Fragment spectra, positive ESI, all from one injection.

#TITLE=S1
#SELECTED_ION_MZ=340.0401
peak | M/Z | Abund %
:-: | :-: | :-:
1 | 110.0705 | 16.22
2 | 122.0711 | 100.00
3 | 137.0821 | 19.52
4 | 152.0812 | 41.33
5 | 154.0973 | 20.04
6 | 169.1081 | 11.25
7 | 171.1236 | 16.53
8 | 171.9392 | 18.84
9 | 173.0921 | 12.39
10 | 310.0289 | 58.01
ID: Ion C12H15BrN5O2+, likely [M+H]+ of C12H14BrN5O2; structure open. (p = 0.83). Eluted at 4.8 min.
Annotated peaks: 110.0705 = C5H8N3+; 122.0711 = C6H8N3+; 137.0821 = C6H9N4+; 152.0812 = C7H10N3O+; 154.0973 = C7H12N3O+; 169.1081 = C7H13N4O+; 171.9392 = C5H3BrNO+; 310.0289 = C11H13BrN5O+

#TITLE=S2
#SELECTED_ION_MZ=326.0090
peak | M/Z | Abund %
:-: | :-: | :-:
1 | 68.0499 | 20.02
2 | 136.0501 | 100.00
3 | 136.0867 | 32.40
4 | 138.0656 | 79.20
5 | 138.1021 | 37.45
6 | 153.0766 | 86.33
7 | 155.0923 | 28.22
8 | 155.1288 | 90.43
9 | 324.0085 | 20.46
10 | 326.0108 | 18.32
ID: Fragments with one fitting formula: 68.0499 C4H6N+. Eluted at 4.8 min.

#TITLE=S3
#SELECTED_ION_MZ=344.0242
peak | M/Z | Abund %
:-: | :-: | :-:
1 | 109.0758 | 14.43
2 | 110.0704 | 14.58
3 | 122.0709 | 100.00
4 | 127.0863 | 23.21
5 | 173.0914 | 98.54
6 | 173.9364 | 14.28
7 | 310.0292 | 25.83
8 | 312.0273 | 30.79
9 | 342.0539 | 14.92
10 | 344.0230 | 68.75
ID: Fragments with one fitting formula: 122.0709 C6H8N3+, 109.0758 C6H9N2+. Eluted at 4.7 min.

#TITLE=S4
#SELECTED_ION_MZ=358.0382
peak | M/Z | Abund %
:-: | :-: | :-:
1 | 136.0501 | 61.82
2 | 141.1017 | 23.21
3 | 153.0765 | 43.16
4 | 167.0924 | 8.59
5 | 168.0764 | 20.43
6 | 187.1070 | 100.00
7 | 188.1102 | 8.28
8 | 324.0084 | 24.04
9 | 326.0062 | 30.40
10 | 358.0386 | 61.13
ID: Not annotated. Eluted at 4.8 min.

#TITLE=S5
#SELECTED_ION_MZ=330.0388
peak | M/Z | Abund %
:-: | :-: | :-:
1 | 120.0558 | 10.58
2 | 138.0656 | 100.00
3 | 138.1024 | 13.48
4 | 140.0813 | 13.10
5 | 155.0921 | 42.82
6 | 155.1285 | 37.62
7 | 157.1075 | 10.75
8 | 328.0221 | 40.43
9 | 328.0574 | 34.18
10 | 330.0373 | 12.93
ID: Fragments with one fitting formula: 140.0813 C6H10N3O+, 138.0656 C6H8N3O+. Eluted at 4.5 min.

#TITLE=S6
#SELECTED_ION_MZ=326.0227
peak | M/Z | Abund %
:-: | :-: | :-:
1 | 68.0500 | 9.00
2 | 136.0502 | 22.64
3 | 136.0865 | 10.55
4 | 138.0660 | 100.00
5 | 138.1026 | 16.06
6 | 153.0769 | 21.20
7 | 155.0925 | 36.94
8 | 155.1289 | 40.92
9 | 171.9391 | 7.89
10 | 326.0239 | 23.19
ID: Fragments with one fitting formula: 68.0500 C4H6N+. Eluted at 4.7 min.

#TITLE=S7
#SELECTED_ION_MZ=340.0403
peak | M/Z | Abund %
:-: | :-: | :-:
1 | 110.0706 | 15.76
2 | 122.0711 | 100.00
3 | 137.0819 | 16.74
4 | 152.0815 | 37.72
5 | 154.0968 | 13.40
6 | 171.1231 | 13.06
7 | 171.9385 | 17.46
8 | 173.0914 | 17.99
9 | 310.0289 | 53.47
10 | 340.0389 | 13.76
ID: Ion C12H15BrN5O2+, likely [M+H]+ of C12H14BrN5O2; structure open. (p = 0.83). Eluted at 4.7 min.
Annotated peaks: 110.0706 = C5H8N3+; 122.0711 = C6H8N3+; 137.0819 = C6H9N4+; 152.0815 = C7H10N3O+; 154.0968 = C7H12N3O+; 310.0289 = C11H13BrN5O+; 340.0389 = C12H15BrN5O2+ precursor

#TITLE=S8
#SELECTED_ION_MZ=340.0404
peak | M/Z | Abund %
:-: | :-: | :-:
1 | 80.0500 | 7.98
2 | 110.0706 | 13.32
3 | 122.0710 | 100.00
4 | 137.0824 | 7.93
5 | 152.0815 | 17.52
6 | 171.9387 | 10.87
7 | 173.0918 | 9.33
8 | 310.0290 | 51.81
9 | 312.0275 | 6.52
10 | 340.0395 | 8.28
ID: Ion C12H15BrN5O2+, likely [M+H]+ of C12H14BrN5O2; structure open. (p = 0.83). Eluted at 4.7 min.
Annotated peaks: 80.0500 = C5H6N+; 110.0706 = C5H8N3+; 122.0710 = C6H8N3+; 137.0824 = C6H9N4+; 152.0815 = C7H10N3O+; 171.9387 = C5H3BrNO+; 310.0290 = C11H13BrN5O+; 340.0395 = C12H15BrN5O2+ precursor

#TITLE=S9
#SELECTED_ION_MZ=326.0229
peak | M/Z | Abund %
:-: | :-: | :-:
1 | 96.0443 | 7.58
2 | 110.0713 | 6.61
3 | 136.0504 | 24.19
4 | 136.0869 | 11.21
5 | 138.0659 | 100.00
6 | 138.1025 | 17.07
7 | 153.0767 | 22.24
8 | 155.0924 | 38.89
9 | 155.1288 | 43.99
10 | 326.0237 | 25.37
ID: Ion formula probably C11H13BrN5O2+. A better scan would help confirm this. (p = 0.68). Eluted at 4.7 min.
Chance of each structure for C11H12BrN5O2 [M+H]+: Nc1nc(O)c(C2CCNC(=O)c3[nH]c(Br)cc32)[nH]1, p=0.17; N=C1NC(=O)C(=CCCNC(=O)c2cc(Br)c[nH]2)N1, p=0.13; not listed, p=0.70
Annotated peaks: 96.0443 = C5H6NO+; 110.0713 = C5H8N3+; 136.0504 = C6H6N3O+; 136.0869 = C7H10N3+; 138.0659 = C6H8N3O+; 138.1025 = C7H12N3+; 153.0767 = C6H9N4O+; 155.0924 = C6H11N4O+; 326.0237 = C11H13BrN5O2+ precursor

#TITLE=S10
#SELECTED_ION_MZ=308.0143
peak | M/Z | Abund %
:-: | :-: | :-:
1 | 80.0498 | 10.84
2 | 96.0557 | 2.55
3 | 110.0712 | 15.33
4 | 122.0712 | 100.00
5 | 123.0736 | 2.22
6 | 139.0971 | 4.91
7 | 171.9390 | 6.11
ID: Ion C11H11BrN5O+, likely [M+H]+ of C11H10BrN5O; structure open. (p = 0.72). Eluted at 4.7 min.
Annotated peaks: 80.0498 = C5H6N+; 110.0712 = C5H8N3+; 122.0712 = C6H8N3+; 171.9390 = C5H3BrNO+

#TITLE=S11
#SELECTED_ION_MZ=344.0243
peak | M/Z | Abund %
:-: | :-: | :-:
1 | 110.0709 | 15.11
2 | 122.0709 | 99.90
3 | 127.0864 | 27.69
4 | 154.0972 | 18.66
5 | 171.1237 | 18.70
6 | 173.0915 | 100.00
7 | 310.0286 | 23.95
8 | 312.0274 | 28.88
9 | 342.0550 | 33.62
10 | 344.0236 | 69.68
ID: Fragments with one fitting formula: 122.0709 C6H8N3+, 110.0709 C5H8N3+. Commonly read as 110.0709 (histidine immonium), though other structures fit. Eluted at 4.8 min.

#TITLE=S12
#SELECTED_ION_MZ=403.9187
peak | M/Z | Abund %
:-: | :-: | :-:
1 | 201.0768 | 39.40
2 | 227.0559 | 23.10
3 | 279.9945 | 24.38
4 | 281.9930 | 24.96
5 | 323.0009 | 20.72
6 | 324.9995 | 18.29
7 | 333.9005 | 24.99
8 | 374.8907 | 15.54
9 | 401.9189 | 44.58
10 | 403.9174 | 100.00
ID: Likely inorganic or metal-containing ion. A better scan would help confirm this. (p = 0.78). Eluted at 4.6 min.

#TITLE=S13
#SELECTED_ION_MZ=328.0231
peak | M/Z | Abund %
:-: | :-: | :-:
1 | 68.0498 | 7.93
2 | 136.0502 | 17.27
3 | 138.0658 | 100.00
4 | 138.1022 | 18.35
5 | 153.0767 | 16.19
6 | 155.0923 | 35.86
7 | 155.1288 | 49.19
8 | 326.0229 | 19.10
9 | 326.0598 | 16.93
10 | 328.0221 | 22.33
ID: Fragments with one fitting formula: 138.0658 C6H8N3O+, 68.0498 C4H6N+. Eluted at 4.7 min.

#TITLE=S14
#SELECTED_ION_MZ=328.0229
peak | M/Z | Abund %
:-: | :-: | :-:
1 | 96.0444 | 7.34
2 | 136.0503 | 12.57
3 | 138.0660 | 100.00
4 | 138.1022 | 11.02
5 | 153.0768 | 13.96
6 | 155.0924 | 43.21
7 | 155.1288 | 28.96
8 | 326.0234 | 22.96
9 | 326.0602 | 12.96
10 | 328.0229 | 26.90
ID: Fragments with one fitting formula: 138.0660 C6H8N3O+. Eluted at 4.6 min.

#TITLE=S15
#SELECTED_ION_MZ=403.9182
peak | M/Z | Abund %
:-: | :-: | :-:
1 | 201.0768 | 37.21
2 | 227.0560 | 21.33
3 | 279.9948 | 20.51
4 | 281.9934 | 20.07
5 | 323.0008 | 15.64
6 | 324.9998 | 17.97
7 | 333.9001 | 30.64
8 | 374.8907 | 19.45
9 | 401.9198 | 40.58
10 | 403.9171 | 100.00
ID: Likely inorganic or metal-containing ion. (p = 0.80). Eluted at 4.6 min.

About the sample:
Organism: Axinella (sponge)
Study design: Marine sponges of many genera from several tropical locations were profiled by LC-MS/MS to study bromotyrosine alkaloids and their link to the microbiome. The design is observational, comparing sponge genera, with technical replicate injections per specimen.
Material: frozen sponge tissue
Extract: dichloromethane-methanol (1:1)
Setting: Solomon Islands
Method: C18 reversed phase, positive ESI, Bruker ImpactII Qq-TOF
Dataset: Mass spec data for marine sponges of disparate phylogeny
